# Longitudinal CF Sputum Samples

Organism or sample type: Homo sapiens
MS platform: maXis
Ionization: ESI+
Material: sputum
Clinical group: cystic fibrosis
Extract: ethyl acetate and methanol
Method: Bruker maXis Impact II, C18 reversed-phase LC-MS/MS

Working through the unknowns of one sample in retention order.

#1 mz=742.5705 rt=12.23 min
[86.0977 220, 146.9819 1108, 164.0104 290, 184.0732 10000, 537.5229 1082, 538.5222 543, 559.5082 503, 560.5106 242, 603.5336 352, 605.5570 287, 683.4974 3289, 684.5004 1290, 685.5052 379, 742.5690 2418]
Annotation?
Probably PC O-34:3, C42H80NO7P, as [M+H]+.
Peaks:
  184.0732 = C5H15NO4P+
  537.5229 = C35H69O3+
  559.5082 = C37H67O3+ (C5H14NO4P lost)
  683.4974 = C39H72O7P+ (C3H9N lost)
  742.5690 = C42H81NO7P+ (precursor)

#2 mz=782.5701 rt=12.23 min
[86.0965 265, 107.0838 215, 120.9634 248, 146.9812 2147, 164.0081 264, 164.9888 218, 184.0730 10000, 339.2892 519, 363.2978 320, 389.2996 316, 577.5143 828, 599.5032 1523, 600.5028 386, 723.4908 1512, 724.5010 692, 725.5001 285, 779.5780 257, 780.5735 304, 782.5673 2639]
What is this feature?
C44H81NO8P+; most likely C44H80NO8P as [M+H]+. No structure assigned. A better scan would help confirm this.
Peaks:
  184.0730 = C5H15NO4P+
  339.2892 = C21H39O3+
  599.5032 = C39H67O4+ (C5H14NO4P lost)
  723.4908 = C41H72O8P+ (C3H9N lost)
  782.5673 = C44H81NO8P+ (precursor)

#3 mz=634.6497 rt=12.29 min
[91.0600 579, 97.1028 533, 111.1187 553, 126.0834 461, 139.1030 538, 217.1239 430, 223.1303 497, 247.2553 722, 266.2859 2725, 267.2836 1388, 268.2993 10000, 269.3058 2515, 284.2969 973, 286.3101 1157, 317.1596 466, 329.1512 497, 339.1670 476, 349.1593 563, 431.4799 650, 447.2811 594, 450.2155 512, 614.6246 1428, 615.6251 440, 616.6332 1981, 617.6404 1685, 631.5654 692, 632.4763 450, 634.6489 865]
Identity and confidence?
C42H84NO2+; most likely C42H83NO2 as [M+H]+. No structure assigned.
Candidates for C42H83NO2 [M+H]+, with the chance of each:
  N-[(E,2S,3R)-3-hydroxyoctadec-4-en-2-yl]tetracosanamide, CCCCCCCCCCCCCC=CC(O)C(C)NC(=O)CCCCCCCCCCCCCCCCCCCCCCC, p=0.14
  CCCCCCCCC=CCCCCCCCCCCCCCC(=O)NCCCCCCCCCCCCCCCCCCO (in silico), p=0.04
  other, p=0.82
Peaks:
  268.2993 = C18H38N+
  286.3101 = C18H40NO+
  634.6489 = C42H84NO2+ (precursor)

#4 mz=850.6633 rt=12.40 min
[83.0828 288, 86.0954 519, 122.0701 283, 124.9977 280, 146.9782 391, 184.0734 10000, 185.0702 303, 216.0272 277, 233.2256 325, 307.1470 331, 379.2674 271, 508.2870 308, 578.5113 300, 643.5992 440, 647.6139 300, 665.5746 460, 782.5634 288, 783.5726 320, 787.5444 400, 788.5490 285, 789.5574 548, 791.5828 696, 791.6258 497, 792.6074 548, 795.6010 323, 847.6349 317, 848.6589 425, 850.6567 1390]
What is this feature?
A weak lead: PC O-42:5, C50H92NO7P, [M+H]+.
Peaks:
  86.0954 = C5H12N+
  184.0734 = C5H15NO4P+
  643.5992 = C43H79O3+
  791.6258 = C48H88O6P+ (C2H5NO lost)
  850.6567 = C50H93NO7P+ (precursor)

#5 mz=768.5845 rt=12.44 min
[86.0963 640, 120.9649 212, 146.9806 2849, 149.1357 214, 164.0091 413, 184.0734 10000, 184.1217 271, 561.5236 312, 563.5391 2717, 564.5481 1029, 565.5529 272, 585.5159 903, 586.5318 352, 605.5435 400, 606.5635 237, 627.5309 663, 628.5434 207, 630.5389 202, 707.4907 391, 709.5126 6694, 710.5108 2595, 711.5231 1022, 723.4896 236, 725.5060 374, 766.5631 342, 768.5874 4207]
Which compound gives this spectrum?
Tentative composition C44H83NO7P+. A better scan would help confirm this.
Peaks:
  86.0963 = C5H12N+
  184.0734 = C5H15NO4P+
  563.5391 = C37H71O3+
  564.5481 = C40H70N+
  627.5309 = C41H71O4+ (C3H12NO3P lost)
  709.5126 = C41H74O7P+ (C3H9N lost)
  710.5108 = C40H73NO7P+ (C4H10 lost)
  768.5874 = C44H83NO7P+ (precursor)

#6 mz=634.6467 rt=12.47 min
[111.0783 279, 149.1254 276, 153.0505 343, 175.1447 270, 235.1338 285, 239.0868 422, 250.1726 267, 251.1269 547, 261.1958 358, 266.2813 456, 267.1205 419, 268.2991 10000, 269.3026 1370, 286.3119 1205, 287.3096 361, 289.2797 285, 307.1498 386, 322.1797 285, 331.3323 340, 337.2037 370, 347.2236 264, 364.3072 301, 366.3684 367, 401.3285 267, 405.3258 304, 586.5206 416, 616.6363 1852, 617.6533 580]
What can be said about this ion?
C42H84NO2+; most likely C42H83NO2 as [M+H]+. No structure assigned.
Peaks:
  268.2991 = C18H38N+
  616.6363 = C42H82NO+ (H2O lost)

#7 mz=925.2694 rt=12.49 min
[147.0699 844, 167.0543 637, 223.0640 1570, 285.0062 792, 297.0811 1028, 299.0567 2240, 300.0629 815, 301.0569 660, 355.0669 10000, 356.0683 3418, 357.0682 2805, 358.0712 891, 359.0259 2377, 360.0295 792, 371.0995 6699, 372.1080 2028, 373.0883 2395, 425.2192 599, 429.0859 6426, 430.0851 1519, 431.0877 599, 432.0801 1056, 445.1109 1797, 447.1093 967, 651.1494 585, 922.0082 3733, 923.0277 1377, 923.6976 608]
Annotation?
Likely siloxane background ion.

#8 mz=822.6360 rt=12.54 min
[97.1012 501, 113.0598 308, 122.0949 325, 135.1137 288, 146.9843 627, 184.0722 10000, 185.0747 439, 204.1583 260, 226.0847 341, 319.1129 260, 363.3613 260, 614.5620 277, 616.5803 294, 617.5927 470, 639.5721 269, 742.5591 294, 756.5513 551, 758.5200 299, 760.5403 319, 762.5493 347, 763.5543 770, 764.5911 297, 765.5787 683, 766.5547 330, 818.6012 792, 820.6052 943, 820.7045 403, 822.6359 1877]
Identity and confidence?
Probably PC O-40:5, C48H88NO7P, as [M+H]+. A better scan would help confirm this.
Peaks:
  97.1012 = C7H13+
  146.9843 = C4H4O4P+
  184.0722 = C5H15NO4P+
  765.5787 = C45H82O7P+ (C3H7N lost)
  822.6359 = C48H89NO7P+ (precursor)
